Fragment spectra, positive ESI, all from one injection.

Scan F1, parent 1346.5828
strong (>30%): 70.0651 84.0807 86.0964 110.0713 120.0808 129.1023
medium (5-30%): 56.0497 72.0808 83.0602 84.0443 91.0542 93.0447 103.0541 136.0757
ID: By mass alone: 129.1023 C6H13N2O+, 110.0713 C5H8N3+, 86.0964 C5H12N+, 84.0807 C5H10N+, 84.0443 C4H6NO+, 72.0808 C4H10N+, 70.0651 C4H8N+, 56.0497 C3H6N+. RT = 319 s

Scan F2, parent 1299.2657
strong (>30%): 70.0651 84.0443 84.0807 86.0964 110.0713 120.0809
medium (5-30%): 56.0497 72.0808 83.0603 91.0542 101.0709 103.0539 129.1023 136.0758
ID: By mass alone: 129.1023 C6H13N2O+, 110.0713 C5H8N3+, 86.0964 C5H12N+, 84.0807 C5H10N+, 84.0443 C4H6NO+, 72.0808 C4H10N+, 70.0651 C4H8N+, 56.0497 C3H6N+. RT = 317 s

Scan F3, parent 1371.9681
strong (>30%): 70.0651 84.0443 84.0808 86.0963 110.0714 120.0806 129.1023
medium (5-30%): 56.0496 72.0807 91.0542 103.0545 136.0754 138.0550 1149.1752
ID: By mass alone: 129.1023 C6H13N2O+, 110.0714 C5H8N3+, 86.0963 C5H12N+, 84.0808 C5H10N+, 84.0443 C4H6NO+, 72.0807 C4H10N+, 70.0651 C4H8N+, 56.0496 C3H6N+. RT = 321 s

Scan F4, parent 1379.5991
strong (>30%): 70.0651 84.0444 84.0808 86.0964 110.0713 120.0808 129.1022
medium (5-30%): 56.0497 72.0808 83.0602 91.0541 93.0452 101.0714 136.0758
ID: By mass alone: 129.1022 C6H13N2O+, 110.0713 C5H8N3+, 86.0964 C5H12N+, 84.0808 C5H10N+, 84.0444 C4H6NO+, 72.0808 C4H10N+, 70.0651 C4H8N+, 56.0497 C3H6N+. RT = 318 s

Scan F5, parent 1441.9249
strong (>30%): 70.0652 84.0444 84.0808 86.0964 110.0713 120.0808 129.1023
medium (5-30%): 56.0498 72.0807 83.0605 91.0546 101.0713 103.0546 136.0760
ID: By mass alone: 129.1023 C6H13N2O+, 110.0713 C5H8N3+, 86.0964 C5H12N+, 84.0808 C5H10N+, 84.0444 C4H6NO+, 72.0807 C4H10N+, 70.0652 C4H8N+, 56.0498 C3H6N+. RT = 312 s

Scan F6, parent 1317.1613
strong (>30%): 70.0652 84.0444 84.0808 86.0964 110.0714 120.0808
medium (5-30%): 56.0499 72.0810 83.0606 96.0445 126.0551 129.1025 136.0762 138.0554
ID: By mass alone: 138.0554 C7H8NO2+, 129.1025 C6H13N2O+, 110.0714 C5H8N3+, 86.0964 C5H12N+, 84.0808 C5H10N+, 84.0444 C4H6NO+, 72.0810 C4H10N+, 70.0652 C4H8N+. RT = 316 s

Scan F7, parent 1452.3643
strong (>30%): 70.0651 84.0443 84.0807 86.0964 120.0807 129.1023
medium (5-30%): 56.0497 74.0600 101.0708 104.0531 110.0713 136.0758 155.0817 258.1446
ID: By mass alone: 129.1023 C6H13N2O+, 110.0713 C5H8N3+, 101.0708 C4H9N2O+, 86.0964 C5H12N+, 84.0807 C5H10N+, 84.0443 C4H6NO+, 70.0651 C4H8N+, 56.0497 C3H6N+. RT = 320 s

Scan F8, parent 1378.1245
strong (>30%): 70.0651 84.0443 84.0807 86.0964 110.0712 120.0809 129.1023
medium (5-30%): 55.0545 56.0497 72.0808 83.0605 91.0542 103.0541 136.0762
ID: By mass alone: 129.1023 C6H13N2O+, 110.0712 C5H8N3+, 86.0964 C5H12N+, 84.0807 C5H10N+, 84.0443 C4H6NO+, 72.0808 C4H10N+, 70.0651 C4H8N+, 56.0497 C3H6N+. RT = 314 s

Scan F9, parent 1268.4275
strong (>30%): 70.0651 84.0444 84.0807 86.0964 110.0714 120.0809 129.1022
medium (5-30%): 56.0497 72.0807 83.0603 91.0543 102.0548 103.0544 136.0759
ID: By mass alone: 129.1022 C6H13N2O+, 110.0714 C5H8N3+, 86.0964 C5H12N+, 84.0807 C5H10N+, 84.0444 C4H6NO+, 72.0807 C4H10N+, 70.0651 C4H8N+, 56.0497 C3H6N+. RT = 322 s

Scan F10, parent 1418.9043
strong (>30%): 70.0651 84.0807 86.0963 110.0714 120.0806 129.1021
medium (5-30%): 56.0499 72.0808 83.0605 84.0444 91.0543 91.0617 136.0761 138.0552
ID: By mass alone: 129.1021 C6H13N2O+, 110.0714 C5H8N3+, 86.0963 C5H12N+, 84.0807 C5H10N+, 84.0444 C4H6NO+, 72.0808 C4H10N+, 70.0651 C4H8N+, 56.0499 C3H6N+. RT = 314 s

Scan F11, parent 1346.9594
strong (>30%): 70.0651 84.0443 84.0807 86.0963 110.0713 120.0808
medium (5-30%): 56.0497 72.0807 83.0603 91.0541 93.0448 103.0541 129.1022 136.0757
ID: By mass alone: 129.1022 C6H13N2O+, 110.0713 C5H8N3+, 86.0963 C5H12N+, 84.0807 C5H10N+, 84.0443 C4H6NO+, 72.0807 C4H10N+, 70.0651 C4H8N+, 56.0497 C3H6N+. RT = 312 s

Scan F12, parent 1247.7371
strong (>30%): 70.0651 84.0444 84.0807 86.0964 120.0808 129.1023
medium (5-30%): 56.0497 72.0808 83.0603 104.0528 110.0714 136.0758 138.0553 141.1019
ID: By mass alone: 129.1023 C6H13N2O+, 110.0714 C5H8N3+, 86.0964 C5H12N+, 84.0807 C5H10N+, 84.0444 C4H6NO+, 72.0808 C4H10N+, 70.0651 C4H8N+, 56.0497 C3H6N+. RT = 316 s

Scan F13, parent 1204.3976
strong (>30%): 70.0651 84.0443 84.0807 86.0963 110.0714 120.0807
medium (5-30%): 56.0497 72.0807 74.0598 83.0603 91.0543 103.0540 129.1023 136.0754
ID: By mass alone: 129.1023 C6H13N2O+, 110.0714 C5H8N3+, 86.0963 C5H12N+, 84.0807 C5H10N+, 84.0443 C4H6NO+, 72.0807 C4H10N+, 70.0651 C4H8N+, 56.0497 C3H6N+. RT = 313 s

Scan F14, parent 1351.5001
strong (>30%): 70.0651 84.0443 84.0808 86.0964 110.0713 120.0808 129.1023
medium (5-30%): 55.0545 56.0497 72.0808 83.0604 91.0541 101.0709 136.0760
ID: By mass alone: 129.1023 C6H13N2O+, 110.0713 C5H8N3+, 86.0964 C5H12N+, 84.0808 C5H10N+, 84.0443 C4H6NO+, 72.0808 C4H10N+, 70.0651 C4H8N+, 56.0497 C3H6N+. RT = 316 s

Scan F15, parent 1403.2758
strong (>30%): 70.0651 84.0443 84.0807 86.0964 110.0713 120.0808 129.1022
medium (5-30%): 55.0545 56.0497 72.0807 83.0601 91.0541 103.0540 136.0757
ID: By mass alone: 129.1022 C6H13N2O+, 110.0713 C5H8N3+, 86.0964 C5H12N+, 84.0807 C5H10N+, 84.0443 C4H6NO+, 72.0807 C4H10N+, 70.0651 C4H8N+, 56.0497 C3H6N+. RT = 314 s

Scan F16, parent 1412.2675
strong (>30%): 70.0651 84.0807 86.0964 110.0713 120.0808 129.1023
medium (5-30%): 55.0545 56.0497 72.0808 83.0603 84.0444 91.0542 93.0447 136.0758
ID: By mass alone: 129.1023 C6H13N2O+, 110.0713 C5H8N3+, 86.0964 C5H12N+, 84.0807 C5H10N+, 84.0444 C4H6NO+, 72.0808 C4H10N+, 70.0651 C4H8N+, 56.0497 C3H6N+. RT = 311 s

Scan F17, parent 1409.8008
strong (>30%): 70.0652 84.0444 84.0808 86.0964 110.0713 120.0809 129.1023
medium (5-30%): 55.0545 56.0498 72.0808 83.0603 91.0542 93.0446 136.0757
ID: By mass alone: 129.1023 C6H13N2O+, 110.0713 C5H8N3+, 86.0964 C5H12N+, 84.0808 C5H10N+, 84.0444 C4H6NO+, 72.0808 C4H10N+, 70.0652 C4H8N+, 56.0498 C3H6N+. RT = 319 s

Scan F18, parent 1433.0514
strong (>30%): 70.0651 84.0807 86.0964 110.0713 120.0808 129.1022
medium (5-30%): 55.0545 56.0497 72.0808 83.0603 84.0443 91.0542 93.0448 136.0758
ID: By mass alone: 129.1022 C6H13N2O+, 110.0713 C5H8N3+, 86.0964 C5H12N+, 84.0807 C5H10N+, 84.0443 C4H6NO+, 72.0808 C4H10N+, 70.0651 C4H8N+, 56.0497 C3H6N+. RT = 321 s

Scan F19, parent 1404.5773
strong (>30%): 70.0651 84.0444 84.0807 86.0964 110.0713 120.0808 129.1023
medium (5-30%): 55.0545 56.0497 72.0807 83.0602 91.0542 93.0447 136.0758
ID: By mass alone: 129.1023 C6H13N2O+, 110.0713 C5H8N3+, 86.0964 C5H12N+, 84.0807 C5H10N+, 84.0444 C4H6NO+, 72.0807 C4H10N+, 70.0651 C4H8N+, 56.0497 C3H6N+. RT = 322 s

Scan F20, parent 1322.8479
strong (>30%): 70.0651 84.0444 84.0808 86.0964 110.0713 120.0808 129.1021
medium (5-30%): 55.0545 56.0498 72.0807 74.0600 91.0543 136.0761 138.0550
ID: By mass alone: 129.1021 C6H13N2O+, 110.0713 C5H8N3+, 86.0964 C5H12N+, 84.0808 C5H10N+, 84.0444 C4H6NO+, 72.0807 C4H10N+, 70.0651 C4H8N+, 56.0498 C3H6N+. RT = 318 s

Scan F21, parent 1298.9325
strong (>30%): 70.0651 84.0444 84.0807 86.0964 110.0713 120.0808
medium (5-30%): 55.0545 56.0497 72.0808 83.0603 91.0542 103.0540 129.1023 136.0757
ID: By mass alone: 129.1023 C6H13N2O+, 110.0713 C5H8N3+, 86.0964 C5H12N+, 84.0807 C5H10N+, 84.0444 C4H6NO+, 72.0808 C4H10N+, 70.0651 C4H8N+, 56.0497 C3H6N+. RT = 315 s

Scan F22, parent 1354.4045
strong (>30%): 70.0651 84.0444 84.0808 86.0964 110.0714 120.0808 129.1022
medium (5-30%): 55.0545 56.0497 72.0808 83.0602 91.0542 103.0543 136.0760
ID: By mass alone: 129.1022 C6H13N2O+, 110.0714 C5H8N3+, 86.0964 C5H12N+, 84.0808 C5H10N+, 84.0444 C4H6NO+, 72.0808 C4H10N+, 70.0651 C4H8N+, 56.0497 C3H6N+. RT = 313 s

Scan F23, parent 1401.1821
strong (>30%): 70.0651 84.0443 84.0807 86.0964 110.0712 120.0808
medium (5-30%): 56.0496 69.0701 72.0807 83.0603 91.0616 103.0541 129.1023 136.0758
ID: By mass alone: 129.1023 C6H13N2O+, 110.0712 C5H8N3+, 86.0964 C5H12N+, 84.0807 C5H10N+, 84.0443 C4H6NO+, 72.0807 C4H10N+, 70.0651 C4H8N+, 56.0496 C3H6N+. RT = 313 s

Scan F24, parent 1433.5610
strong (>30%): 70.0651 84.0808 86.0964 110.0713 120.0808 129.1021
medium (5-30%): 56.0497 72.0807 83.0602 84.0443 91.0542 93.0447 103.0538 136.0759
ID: By mass alone: 129.1021 C6H13N2O+, 110.0713 C5H8N3+, 86.0964 C5H12N+, 84.0808 C5H10N+, 84.0443 C4H6NO+, 72.0807 C4H10N+, 70.0651 C4H8N+, 56.0497 C3H6N+. RT = 318 s

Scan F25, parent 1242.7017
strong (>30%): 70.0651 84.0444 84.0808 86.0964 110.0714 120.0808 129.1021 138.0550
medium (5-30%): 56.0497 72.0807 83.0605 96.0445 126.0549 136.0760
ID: By mass alone: 138.0550 C7H8NO2+, 129.1021 C6H13N2O+, 110.0714 C5H8N3+, 86.0964 C5H12N+, 84.0808 C5H10N+, 84.0444 C4H6NO+, 72.0807 C4H10N+, 70.0651 C4H8N+. RT = 320 s

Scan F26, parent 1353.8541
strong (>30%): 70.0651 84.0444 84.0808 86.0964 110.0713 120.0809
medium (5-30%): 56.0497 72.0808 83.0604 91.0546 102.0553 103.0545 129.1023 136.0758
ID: By mass alone: 129.1023 C6H13N2O+, 110.0713 C5H8N3+, 86.0964 C5H12N+, 84.0808 C5H10N+, 84.0444 C4H6NO+, 72.0808 C4H10N+, 70.0651 C4H8N+, 56.0497 C3H6N+. RT = 312 s

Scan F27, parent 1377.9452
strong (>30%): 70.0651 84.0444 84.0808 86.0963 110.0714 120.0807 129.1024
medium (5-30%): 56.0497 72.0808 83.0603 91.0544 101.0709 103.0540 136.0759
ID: By mass alone: 129.1024 C6H13N2O+, 110.0714 C5H8N3+, 86.0963 C5H12N+, 84.0808 C5H10N+, 84.0444 C4H6NO+, 72.0808 C4H10N+, 70.0651 C4H8N+, 56.0497 C3H6N+. RT = 314 s

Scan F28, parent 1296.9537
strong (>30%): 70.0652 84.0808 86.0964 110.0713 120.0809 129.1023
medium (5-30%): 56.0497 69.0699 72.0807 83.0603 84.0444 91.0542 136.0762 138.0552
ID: By mass alone: 129.1023 C6H13N2O+, 110.0713 C5H8N3+, 86.0964 C5H12N+, 84.0808 C5H10N+, 84.0444 C4H6NO+, 72.0807 C4H10N+, 70.0652 C4H8N+, 56.0497 C3H6N+. RT = 315 s

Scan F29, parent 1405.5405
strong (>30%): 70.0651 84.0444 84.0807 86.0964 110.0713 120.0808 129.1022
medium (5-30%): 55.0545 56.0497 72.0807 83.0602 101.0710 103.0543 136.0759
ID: By mass alone: 129.1022 C6H13N2O+, 110.0713 C5H8N3+, 86.0964 C5H12N+, 84.0807 C5H10N+, 84.0444 C4H6NO+, 72.0807 C4H10N+, 70.0651 C4H8N+, 56.0497 C3H6N+. RT = 320 s

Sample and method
Species: Mus musculus
Instrument: Q Exactive
Preparation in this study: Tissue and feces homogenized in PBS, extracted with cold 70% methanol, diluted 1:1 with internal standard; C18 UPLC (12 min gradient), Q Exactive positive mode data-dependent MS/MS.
Material: blood serum
Extract: 70% methanol
Title: BAAT knockout mouse metabolome
